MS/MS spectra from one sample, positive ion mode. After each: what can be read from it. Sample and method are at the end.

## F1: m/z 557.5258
88.0759 <159> C4H10NO+
95.0857 <84> C7H11+
175.1485 <58> C13H19+
210.1855 <154> C13H24NO+
242.2118 <738> C14H28NO2+
270.2434 <157> C16H32NO2+
270.2795 <257> C17H36NO+
298.3109 <999> C19H40NO+
316.3211 <128> C19H42NO2+
525.4999 <148> C32H65N2O3+
-> Tentative composition C33H69N2O4+. Eluted at 10.2 min.

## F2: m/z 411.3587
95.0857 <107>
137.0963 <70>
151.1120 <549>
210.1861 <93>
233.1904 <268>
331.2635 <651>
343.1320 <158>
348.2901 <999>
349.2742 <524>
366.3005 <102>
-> Neutral losses: C2H7N to 366.3005. Low-mass fragments fit 151.1120 C10H15O+, 137.0963 C9H13O+, 95.0857 C7H11+. Candidate ion formulas, none certain: C24H47N2O3+ (62% of fragment height). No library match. Eluted at 10.2 min.

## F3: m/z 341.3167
81.0702 <156> C6H9+
95.0857 <161> C7H11+
109.1014 <118> C8H13+
121.1014 <123> C9H13+
135.1171 <133> C10H15+
153.1277 <211> C10H17O+
243.2113 <112>
261.2218 <222>
279.2325 <999>
296.2594 <980> C18H34NO2+
-> Ion C20H41N2O2+, likely [M+H]+ of C20H40N2O2; structure open. This scan alone may not settle the call. Eluted at 10.2 min.

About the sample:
Source given for the study: Ocean Environmental Samples
Mass spectrometer: Q Exactive
Study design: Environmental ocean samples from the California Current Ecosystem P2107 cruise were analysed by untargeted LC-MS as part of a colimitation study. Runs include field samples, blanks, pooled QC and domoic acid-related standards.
Method: Q Exactive
Title: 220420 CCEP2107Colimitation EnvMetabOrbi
